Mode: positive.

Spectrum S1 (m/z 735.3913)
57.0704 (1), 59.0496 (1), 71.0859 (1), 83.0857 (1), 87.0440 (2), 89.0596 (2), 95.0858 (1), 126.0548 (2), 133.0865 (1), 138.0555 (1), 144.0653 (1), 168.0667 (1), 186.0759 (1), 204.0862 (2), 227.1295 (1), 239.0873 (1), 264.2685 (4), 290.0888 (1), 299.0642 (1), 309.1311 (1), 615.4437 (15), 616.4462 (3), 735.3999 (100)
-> Low-mass fragments fit 144.0653 C6H10NO3+, 126.0548 C6H8NO2+, 95.0858 C7H11+, 89.0596 C4H9O2+, 87.0440 C4H7O2+, 71.0859 C5H11+. Observed at 8.0 min.

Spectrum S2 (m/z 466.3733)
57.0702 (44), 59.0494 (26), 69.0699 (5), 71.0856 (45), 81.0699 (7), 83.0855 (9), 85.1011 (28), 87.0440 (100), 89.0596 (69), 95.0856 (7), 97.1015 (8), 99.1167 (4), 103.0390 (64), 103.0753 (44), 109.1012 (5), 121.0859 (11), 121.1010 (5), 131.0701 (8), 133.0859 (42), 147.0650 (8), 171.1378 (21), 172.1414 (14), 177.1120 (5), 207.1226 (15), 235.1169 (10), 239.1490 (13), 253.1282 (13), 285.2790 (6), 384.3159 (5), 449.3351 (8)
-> Tentative composition C24H52NO7+. Observed at 8.1 min.
Candidates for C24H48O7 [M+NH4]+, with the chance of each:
- CCCCCCCCCCCCCCOCCOCCOCCOCCOCC(=O)O: 26%
- CCCCCCCCCCCCOCCOCCOCCOCCOCCOC(C)=O: 5%
- none of these: 69%
Peak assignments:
- 285.2790: C18H37O2+
- 253.1282: C10H21O7+
- 239.1490: C10H23O6+
- 235.1169: C10H19O6+
- 207.1226: C9H19O5+
- 171.1378: C10H19O2+
- 147.0650: C6H11O4+
- 131.0701: C6H11O3+
- 121.1010: C9H13+
- 121.0859: C5H13O3+
- 109.1012: C8H13+
- 103.0753: C5H11O2+
- 103.0390: C4H7O3+
- 99.1167: C7H15+
- 97.1015: C7H13+
- 95.0856: C7H11+
- 87.0440: C4H7O2+
- 85.1011: C6H13+
- 83.0855: C6H11+
- 81.0699: C6H9+
- 71.0856: C5H11+
- 69.0699: C5H9+
- 59.0494: C3H7O+
- 57.0702: C4H9+

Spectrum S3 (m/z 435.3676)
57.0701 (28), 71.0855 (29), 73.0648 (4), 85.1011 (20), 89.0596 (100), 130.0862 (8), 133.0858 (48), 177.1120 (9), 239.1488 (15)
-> [M+H]+ of C24H50O6; a weak lead is CCCCCCCCCCCCCCOCCOCCOCCOCCOCCO or something close to it. Observed at 8.1 min.
Candidates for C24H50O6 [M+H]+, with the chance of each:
- CCCCCCCCCCCCCCOCCOCCOCCOCCOCCO: 54%
- none of these: 46%
Peak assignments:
- 239.1488: C10H23O6+
- 85.1011: C6H13+
- 73.0648: C4H9O+
- 71.0855: C5H11+
- 57.0701: C4H9+

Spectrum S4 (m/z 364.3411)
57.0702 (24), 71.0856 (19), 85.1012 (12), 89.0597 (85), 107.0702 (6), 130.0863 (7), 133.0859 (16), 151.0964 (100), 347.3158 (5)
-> [M+NH4]+ of C20H42O4; a weak lead is 2-[2-(2-tetradecoxyethoxy)ethoxy]ethanol, CCCCCCCCCCCCCCOCCOCCOCCO or something close to it. Likely class: Organooxygen compounds. Observed at 8.1 min.
Candidates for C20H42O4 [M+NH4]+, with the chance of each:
- 2-[2-(2-tetradecoxyethoxy)ethoxy]ethanol, CCCCCCCCCCCCCCOCCOCCOCCO: 59%
- none of these: 41%
Peak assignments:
- 347.3158: C20H43O4+ loss of NH3
- 151.0964: C6H15O4+
- 107.0702: C4H11O3+
- 85.1012: C6H13+
- 71.0856: C5H11+
- 57.0702: C4H9+

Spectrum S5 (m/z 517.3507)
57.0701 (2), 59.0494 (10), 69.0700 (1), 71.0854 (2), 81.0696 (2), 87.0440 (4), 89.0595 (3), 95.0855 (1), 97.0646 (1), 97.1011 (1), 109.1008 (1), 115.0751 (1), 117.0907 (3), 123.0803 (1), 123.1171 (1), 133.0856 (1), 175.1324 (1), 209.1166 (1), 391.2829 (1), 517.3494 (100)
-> Tentative composition C26H54KO7+. Another ion of the same compound would help confirm this. Observed at 8.1 min.
Peak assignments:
- 517.3494: precursor
- 209.1166: C12H17O3+
- 175.1324: C9H19O3+
- 123.1171: C9H15+
- 123.0803: C8H11O+
- 117.0907: C6H13O2+
- 115.0751: C6H11O2+
- 109.1008: C8H13+
- 97.1011: C7H13+
- 97.0646: C6H9O+
- 95.0855: C7H11+
- 87.0440: C4H7O2+
- 81.0696: C6H9+
- 71.0854: C5H11+
- 69.0700: C5H9+
- 59.0494: C3H7O+
- 57.0701: C4H9+

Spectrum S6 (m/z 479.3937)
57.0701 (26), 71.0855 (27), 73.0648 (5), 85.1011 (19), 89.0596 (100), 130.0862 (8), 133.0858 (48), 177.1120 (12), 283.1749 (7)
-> [M+H]+ of C26H54O7; a weak lead is 3,6,9,12,15,18-Hexaoxadotriacontan-1-ol, CCCCCCCCCCCCCCOCCOCCOCCOCCOCCOCCO or something close to it. Likely class: Organooxygen compounds. Observed at 8.1 min.
Candidates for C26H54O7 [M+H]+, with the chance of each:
- 3,6,9,12,15,18-Hexaoxadotriacontan-1-ol, CCCCCCCCCCCCCCOCCOCCOCCOCCOCCOCCO: 66%
- none of these: 34%
Peak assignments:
- 283.1749: C12H27O7+
- 85.1011: C6H13+
- 73.0648: C4H9O+
- 71.0855: C5H11+
- 57.0701: C4H9+

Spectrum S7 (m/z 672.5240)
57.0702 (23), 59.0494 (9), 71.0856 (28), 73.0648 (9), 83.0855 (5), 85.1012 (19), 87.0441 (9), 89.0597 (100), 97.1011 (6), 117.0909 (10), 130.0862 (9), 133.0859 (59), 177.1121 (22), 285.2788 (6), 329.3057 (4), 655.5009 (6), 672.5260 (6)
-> [M+NH4]+ of C34H70O11; a weak lead is CCCCCCCCCCCCCCOCCOCCOCCOCCOCCOCCOCCOCCOCCOCCO or something close to it. Observed at 8.1 min.
Candidates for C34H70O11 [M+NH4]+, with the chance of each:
- CCCCCCCCCCCCCCOCCOCCOCCOCCOCCOCCOCCOCCOCCOCCO: 58%
- none of these: 42%
Peak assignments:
- 672.5260: precursor
- 655.5009: C34H71O11+ loss of NH3
- 329.3057: C20H41O3+
- 285.2788: C18H37O2+
- 177.1121: C8H17O4+
- 133.0859: C6H13O3+
- 117.0909: C6H13O2+
- 97.1011: C7H13+
- 89.0597: C4H9O2+
- 87.0441: C4H7O2+
- 85.1012: C6H13+
- 83.0855: C6H11+
- 73.0648: C4H9O+
- 71.0856: C5H11+
- 59.0494: C3H7O+
- 57.0702: C4H9+

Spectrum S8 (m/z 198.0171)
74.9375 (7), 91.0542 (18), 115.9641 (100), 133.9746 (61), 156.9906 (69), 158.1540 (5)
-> Unknown. Observed at 8.1 min.

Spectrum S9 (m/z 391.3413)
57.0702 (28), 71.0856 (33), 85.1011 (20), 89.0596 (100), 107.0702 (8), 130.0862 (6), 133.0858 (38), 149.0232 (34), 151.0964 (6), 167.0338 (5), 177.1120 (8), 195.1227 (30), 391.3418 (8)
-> [M+H]+ of C22H46O5; a weak lead is 2-[2-[2-(2-tetradecoxyethoxy)ethoxy]ethoxy]ethanol, CCCCCCCCCCCCCCOCCOCCOCCOCCO or something close to it. Likely class: Organooxygen compounds. Observed at 8.1 min.
Candidates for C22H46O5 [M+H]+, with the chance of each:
- 2-[2-[2-(2-tetradecoxyethoxy)ethoxy]ethoxy]ethanol, CCCCCCCCCCCCCCOCCOCCOCCOCCO: 64%
- none of these: 36%
Peak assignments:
- 391.3418: precursor
- 195.1227: C8H19O5+
- 151.0964: C6H15O4+
- 107.0702: C4H11O3+
- 85.1011: C6H13+
- 71.0856: C5H11+
- 57.0702: C4H9+

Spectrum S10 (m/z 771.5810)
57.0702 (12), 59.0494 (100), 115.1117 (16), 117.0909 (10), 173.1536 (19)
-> Low-mass fragments fit 173.1536 C10H21O2+, 117.0909 C6H13O2+, 115.1117 C7H15O+, 59.0494 C3H7O+, 57.0702 C4H9+. Observed at 8.1 min.

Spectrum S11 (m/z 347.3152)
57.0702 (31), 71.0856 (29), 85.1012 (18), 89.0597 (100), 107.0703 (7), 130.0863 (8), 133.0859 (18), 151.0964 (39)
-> [M+H]+ of C20H42O4; probably 2-[2-(2-tetradecoxyethoxy)ethoxy]ethanol, CCCCCCCCCCCCCCOCCOCCOCCO or a near isomer. Likely class: Organooxygen compounds. Observed at 8.1 min.
Candidates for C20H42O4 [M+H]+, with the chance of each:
- 2-[2-(2-tetradecoxyethoxy)ethoxy]ethanol, CCCCCCCCCCCCCCOCCOCCOCCO: 71%
- none of these: 29%
Peak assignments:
- 151.0964: C6H15O4+
- 107.0703: C4H11O3+
- 85.1012: C6H13+
- 71.0856: C5H11+
- 57.0702: C4H9+

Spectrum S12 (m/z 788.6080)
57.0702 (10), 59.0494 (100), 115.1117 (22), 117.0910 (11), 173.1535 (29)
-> C40H86NO13+; most likely C40H82O13 as [M+NH4]+. No structure assigned. Likely class: Organooxygen compounds. Observed at 8.1 min.
Candidates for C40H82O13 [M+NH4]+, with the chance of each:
- CCCCOCC(C)OCC(C)OCC(C)OCC(C)OCC(C)OCC(C)OCC(C)OCC(C)OCC(C)OCC(C)OCC(C)OCC(C)O: 40%
- CCCCOC(C)COC(C)COC(C)COC(C)COC(C)COC(C)COC(C)COC(C)COC(C)COC(C)COC(C)COC(C)CO: 26%
- none of these: 34%
Peak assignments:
- 173.1535: C10H21O2+
- 117.0910: C6H13O2+
- 115.1117: C7H15O+
- 59.0494: C3H7O+
- 57.0702: C4H9+

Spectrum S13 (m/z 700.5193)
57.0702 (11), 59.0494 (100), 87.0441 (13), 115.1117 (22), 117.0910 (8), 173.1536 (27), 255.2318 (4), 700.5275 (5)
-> [M+NH4]+ of C35H70O12; a weak lead is CCCCCCCCCCCCCC(=O)OCCOCCOCCOCCOCCOCCOCCOCCOCCOCCOC or something close to it. A better scan would help confirm this. Observed at 8.2 min.
Candidates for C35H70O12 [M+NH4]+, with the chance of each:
- CCCCCCCCCCCCCC(=O)OCCOCCOCCOCCOCCOCCOCCOCCOCCOCCOC: 61%
- none of these: 39%
Peak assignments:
- 700.5275: precursor
- 255.2318: C16H31O2+
- 173.1536: C10H21O2+
- 117.0910: C6H13O2+
- 115.1117: C7H15O+
- 87.0441: C4H7O2+
- 59.0494: C3H7O+
- 57.0702: C4H9+

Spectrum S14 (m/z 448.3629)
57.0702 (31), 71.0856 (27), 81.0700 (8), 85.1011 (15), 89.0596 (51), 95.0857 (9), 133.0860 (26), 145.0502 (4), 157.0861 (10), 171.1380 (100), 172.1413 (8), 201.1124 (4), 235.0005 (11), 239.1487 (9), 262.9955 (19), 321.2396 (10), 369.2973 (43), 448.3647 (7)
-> Low-mass fragments fit 171.1380 C10H19O2+, 157.0861 C8H13O3+, 133.0860 C6H13O3+, 95.0857 C7H11+, 89.0596 C4H9O2+, 85.1011 C6H13+, 81.0700 C6H9+, 71.0856 C5H11+, 57.0702 C4H9+. Observed at 8.2 min.

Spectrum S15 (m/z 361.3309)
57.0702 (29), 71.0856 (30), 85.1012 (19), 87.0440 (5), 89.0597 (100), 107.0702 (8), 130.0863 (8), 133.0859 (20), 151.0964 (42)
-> [M+H]+ of C21H44O4; a weak lead is 2-[2-(2-pentadecoxyethoxy)ethoxy]ethanol, CCCCCCCCCCCCCCCOCCOCCOCCO or something close to it. Likely class: Organooxygen compounds. Observed at 8.2 min.
Candidates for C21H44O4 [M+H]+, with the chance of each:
- 2-[2-(2-pentadecoxyethoxy)ethoxy]ethanol, CCCCCCCCCCCCCCCOCCOCCOCCO: 67%
- none of these: 33%
Peak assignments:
- 151.0964: C6H15O4+
- 107.0702: C4H11O3+
- 87.0440: C4H7O2+
- 85.1012: C6H13+
- 71.0856: C5H11+
- 57.0702: C4H9+

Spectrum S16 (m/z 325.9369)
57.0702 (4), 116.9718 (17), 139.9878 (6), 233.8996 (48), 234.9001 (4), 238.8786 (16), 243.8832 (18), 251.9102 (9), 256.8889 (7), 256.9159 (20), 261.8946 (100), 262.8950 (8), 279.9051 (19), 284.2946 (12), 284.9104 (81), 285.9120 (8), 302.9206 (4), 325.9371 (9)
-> Likely inorganic or metal-containing ion. Observed at 8.2 min.

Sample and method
Source given for the study: built environment
MS platform: Q Exactive
This injection: extract: 50% ethanol; material: concrete surface swab; method: C18 positive ESI Q Exactive Plus; setting: research building; surface location: floor_lab
Data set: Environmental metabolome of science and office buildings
